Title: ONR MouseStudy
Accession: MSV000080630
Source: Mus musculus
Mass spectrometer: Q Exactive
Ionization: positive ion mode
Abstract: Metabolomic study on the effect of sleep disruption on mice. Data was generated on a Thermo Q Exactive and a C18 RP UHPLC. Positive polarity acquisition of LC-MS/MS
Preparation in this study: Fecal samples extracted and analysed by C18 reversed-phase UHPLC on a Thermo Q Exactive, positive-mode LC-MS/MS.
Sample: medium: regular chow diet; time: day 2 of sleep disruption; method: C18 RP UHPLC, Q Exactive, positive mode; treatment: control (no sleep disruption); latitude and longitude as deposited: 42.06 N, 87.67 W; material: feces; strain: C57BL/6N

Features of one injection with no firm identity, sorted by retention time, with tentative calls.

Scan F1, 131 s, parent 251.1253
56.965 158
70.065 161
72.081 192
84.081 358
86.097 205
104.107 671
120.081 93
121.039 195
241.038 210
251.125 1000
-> By mass alone: 120.081 C8H10N+, 104.107 C5H14NO+, 86.097 C5H12N+, 84.081 C5H10N+, 72.081 C4H10N+, 70.065 C4H8N+.

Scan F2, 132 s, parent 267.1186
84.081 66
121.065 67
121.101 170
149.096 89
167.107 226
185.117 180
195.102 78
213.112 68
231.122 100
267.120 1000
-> No confident match or formula.

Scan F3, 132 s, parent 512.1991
70.066 527 C4H8N+
72.081 322 C4H10N+
86.096 465 C5H12N+
120.081 283 C8H10N+
138.055 261 C7H8NO2+
140.070 349 C7H10NO2+
148.076 372 C9H10NO+
287.140 400 C16H19N2O3+
327.133 1000 C18H19N2O4+
353.114 276 C19H17N2O5+
-> Best ion formula, uncertain: C26H30N3O8+. A better scan would help confirm this. (p = 0.70)

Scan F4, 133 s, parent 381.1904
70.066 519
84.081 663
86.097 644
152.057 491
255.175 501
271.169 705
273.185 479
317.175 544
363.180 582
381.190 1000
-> Precursor loses H2O to 363.180, CH2O2 + H2O to 317.175. By mass alone: 86.097 C5H12N+, 84.081 C5H10N+, 70.066 C4H8N+.

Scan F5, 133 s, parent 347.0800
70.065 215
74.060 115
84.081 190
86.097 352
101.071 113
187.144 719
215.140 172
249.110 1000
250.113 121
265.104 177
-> By mass alone: 101.071 C4H9N2O+, 86.097 C5H12N+, 84.081 C5H10N+, 74.060 C3H8NO+, 70.065 C4H8N+.

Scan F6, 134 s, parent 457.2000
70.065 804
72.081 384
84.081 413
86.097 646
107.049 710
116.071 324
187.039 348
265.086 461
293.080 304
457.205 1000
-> By mass alone: 116.071 C5H10NO2+, 86.097 C5H12N+, 84.081 C5H10N+, 72.081 C4H10N+, 70.065 C4H8N+.

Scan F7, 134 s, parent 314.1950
70.065 128 C4H8N+
84.081 134 C5H10N+
123.044 255 C7H7O2+
126.055 345 C6H8NO2+
128.071 1000 C6H10NO2+
149.060 133 C9H9O2+
177.055 259
188.071 171
191.070 224
287.116 164
-> Composition C16H28NO5+; not identified further. A better scan would help confirm this. (p = 0.92)

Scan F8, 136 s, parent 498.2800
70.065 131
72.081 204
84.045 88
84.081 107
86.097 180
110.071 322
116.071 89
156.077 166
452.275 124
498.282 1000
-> Tentative formulas, best first: C24H40N3O8+ (score 0.56, explains 92%). Top candidate: [M+H]+ of C24H39N3O8. Assuming C24H40N3O8+: peaks explained: 452.275 C23H38N3O6+, 156.077 C6H10N3O2+, 116.071 C5H10NO2+, 110.071 C5H8N3+, 86.097 C5H12N+, 84.081 C5H10N+, 84.045 C4H6NO+, 72.081 C4H10N+, 70.065 C4H8N+. Precursor loses CH2O2 to 452.275.

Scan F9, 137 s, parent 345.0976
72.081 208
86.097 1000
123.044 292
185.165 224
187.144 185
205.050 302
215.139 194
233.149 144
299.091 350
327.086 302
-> Tentative formulas, best first: C16H19ClN2NaO3+ (score 0.13, explains 84%). By mass alone: 86.097 C5H12N+, 72.081 C4H10N+.

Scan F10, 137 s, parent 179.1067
58.066 210
91.054 289 C7H7+ loss of C4H8O2
119.049 448 C8H7O+ loss of C3H8O
119.086 1000 C9H11+ loss of C2H4O2
120.053 53
120.089 119
133.101 269 C10H13+ loss of CH2O2
137.096 124 C9H13O+ loss of C2H2O
161.096 142 C11H13O+ loss of H2O
179.107 182 C11H15O2+ (precursor)
-> Likely formula C11H14O2 ([M+H]+, ion C11H15O2+). (p = 0.76)

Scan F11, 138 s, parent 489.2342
70.065 662 C4H8N+
112.087 111 C5H10N3+
113.071 288 C5H9N2O+
219.065 100
255.101 163 C16H15O3+
297.112 202 C18H17O4+
394.165 54 C23H24NO5+ loss of CH9N3O2
409.176 53 C23H25N2O5+ loss of CH8N2O2
471.224 117 C24H31N4O6+ loss of H2O
489.234 1000 C24H33N4O7+ (precursor)
-> Best ion formula, uncertain: C24H33N4O7+. A better scan would help confirm this. (p = 0.69)

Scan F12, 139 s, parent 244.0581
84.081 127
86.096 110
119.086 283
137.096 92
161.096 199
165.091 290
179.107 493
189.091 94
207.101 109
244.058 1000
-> Composition C11H11NNaO4+; not identified further. This ion alone may not settle the call.

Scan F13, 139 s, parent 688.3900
70.065 120 C4H8N+
72.081 305 C4H10N+
86.097 1000 C5H12N+
131.118 302 C6H15N2O+
199.072 78
225.123 120 C11H17N2O3+
242.150 413 C11H20N3O3+
258.107 70 C10H16N3O5+
298.139 113
371.191 103
-> Likely formula C30H53N7O11 ([M+H]+, ion C30H54N7O11+). (p = 0.75)

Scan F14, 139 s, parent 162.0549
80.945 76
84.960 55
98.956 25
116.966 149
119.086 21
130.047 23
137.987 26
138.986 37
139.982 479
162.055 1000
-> Best ion formula, uncertain: C9H8NO2+. May be an in-source fragment.

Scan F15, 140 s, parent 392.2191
70.065 235 C4H8N+
84.081 189 C5H10N+
86.097 529 C5H12N+
88.076 259 C4H10NO+
98.096 439 C6H12N+
120.081 199 C8H10N+
149.023 691 C8H5O3+
171.150 170 C9H19N2O+
199.144 1000 C10H19N2O2+
227.139 220 C11H19N2O3+
-> Best ion formula, uncertain: C20H30N3O5+. (p = 0.62)

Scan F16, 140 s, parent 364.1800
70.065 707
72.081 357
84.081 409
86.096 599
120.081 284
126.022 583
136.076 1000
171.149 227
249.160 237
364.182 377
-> By mass alone: 120.081 C8H10N+, 86.096 C5H12N+, 84.081 C5H10N+, 72.081 C4H10N+, 70.065 C4H8N+.

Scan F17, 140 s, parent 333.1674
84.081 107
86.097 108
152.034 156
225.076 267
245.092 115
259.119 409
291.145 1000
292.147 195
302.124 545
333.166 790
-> Tentative formulas, best first: C14H25N2O7+ (score 0.19, explains 87%). By mass alone: 86.097 C5H12N+, 84.081 C5H10N+.

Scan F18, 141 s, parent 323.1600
86.097 59 C5H12N+
124.076 237 C7H10NO+
136.062 51
136.076 102 C8H10NO+
164.071 1000 C9H10NO2+
165.074 105
182.081 854 C9H12NO3+
183.085 90
195.138 71 C12H19O2+
213.148 61 C12H21O3+
-> Best ion formula, uncertain: C16H23N2O5+. (p = 0.51)

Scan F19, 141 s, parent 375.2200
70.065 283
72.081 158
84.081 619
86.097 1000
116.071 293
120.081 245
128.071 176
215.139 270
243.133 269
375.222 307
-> By mass alone: 120.081 C8H10N+, 116.071 C5H10NO2+, 86.097 C5H12N+, 84.081 C5H10N+, 72.081 C4H10N+, 70.065 C4H8N+.

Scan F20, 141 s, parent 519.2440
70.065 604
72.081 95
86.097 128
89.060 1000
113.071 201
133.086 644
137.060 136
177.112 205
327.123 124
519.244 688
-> Tentative formulas, best first: C25H35N4O8+ (score 0.19, explains 94%). By mass alone: 113.071 C5H9N2O+, 89.060 C4H9O2+, 86.097 C5H12N+, 72.081 C4H10N+, 70.065 C4H8N+.

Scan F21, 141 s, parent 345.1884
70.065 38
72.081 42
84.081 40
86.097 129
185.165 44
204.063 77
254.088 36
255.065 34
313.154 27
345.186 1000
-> By mass alone: 86.097 C5H12N+, 84.081 C5H10N+, 72.081 C4H10N+, 70.065 C4H8N+.

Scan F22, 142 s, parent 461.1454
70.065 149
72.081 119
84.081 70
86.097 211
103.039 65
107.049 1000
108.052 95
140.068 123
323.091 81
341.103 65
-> By mass alone: 103.039 C4H7O3+, 86.097 C5H12N+, 84.081 C5H10N+, 72.081 C4H10N+, 70.065 C4H8N+.

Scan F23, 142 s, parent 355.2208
70.065 343 C4H8N+
82.065 616 C5H8N+
84.081 1000 C5H10N+
86.096 271 C5H12N+
116.070 191 C5H10NO2+
122.060 200 C7H8NO+
130.086 318 C6H12NO2+
291.206 190 C17H27N2O2+ loss of CH2O2 + H2O
309.218 294 C17H29N2O3+ loss of CH2O2
355.222 748 C18H31N2O5+ (precursor)
-> Likely formula C18H30N2O5 ([M+H]+, ion C18H31N2O5+). (p = 0.70)

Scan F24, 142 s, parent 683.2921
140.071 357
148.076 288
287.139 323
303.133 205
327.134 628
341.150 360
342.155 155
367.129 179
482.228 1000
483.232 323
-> Unassigned.

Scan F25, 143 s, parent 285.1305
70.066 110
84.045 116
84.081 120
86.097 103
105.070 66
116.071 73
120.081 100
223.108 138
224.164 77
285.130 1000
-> By mass alone: 120.081 C8H10N+, 116.071 C5H10NO2+, 105.070 C8H9+, 86.097 C5H12N+, 84.081 C5H10N+, 84.045 C4H6NO+, 70.066 C4H8N+.

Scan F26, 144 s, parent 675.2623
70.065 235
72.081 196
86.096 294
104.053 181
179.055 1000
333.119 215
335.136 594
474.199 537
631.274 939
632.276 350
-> Precursor loses CO2 to 631.274. By mass alone: 86.096 C5H12N+, 72.081 C4H10N+, 70.065 C4H8N+.

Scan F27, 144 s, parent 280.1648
121.101 98
139.112 56 C9H15O+
163.112 73 C11H15O+
191.082 88 C10H11N2O2+ loss of C4H11NO
217.097 166 C12H13N2O2+ loss of C2H9NO
227.128 102 C10H17N3O3+•
235.108 1000 C12H15N2O3+ loss of C2H7N
236.111 162
245.138 421
246.142 67
-> Best ion formula, uncertain: C14H22N3O3+. (p = 0.66)

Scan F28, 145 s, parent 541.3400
70.065 327 C4H8N+
72.081 189 C4H10N+
84.044 121 C4H6NO+
84.081 181 C5H10N+
86.097 451 C5H12N+
100.076 1000 C5H10NO+
171.149 421 C9H19N2O+
206.118 519 C12H16NO2+
215.139 119 C10H19N2O3+
541.339 728 C30H45N4O5+ (precursor)
-> Best ion formula, uncertain: C30H45N4O5+. (p = 0.68).
Structure candidates for C30H44N4O5 [M+H]+, most likely first: CC(=O)NCCCNCCCCN(CCCNC(=O)CCc1ccc(O)cc1)C(=O)CCc1ccc(O)cc1 (in silico) 11%; something else 89%

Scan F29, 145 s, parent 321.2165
70.066 88 C4H8N+
84.081 262 C5H10N+
86.096 148 C5H12N+
93.070 59 C7H9+
95.085 50 C7H11+
126.022 65
130.086 127 C6H12NO2+
150.128 159 C10H16N+
229.090 65
321.217 1000 C18H29N2O3+ (precursor)
-> Best ion formula, uncertain: C18H29N2O3+. A better scan would help confirm this. (p = 0.59)

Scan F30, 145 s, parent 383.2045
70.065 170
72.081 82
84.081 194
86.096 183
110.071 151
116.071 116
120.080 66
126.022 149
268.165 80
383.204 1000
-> Tentative formulas, best first: C14H32N4O6P+ (score 0.24, explains 100%). By mass alone: 120.080 C8H10N+, 116.071 C5H10NO2+, 86.096 C5H12N+, 84.081 C5H10N+, 72.081 C4H10N+, 70.065 C4H8N+.
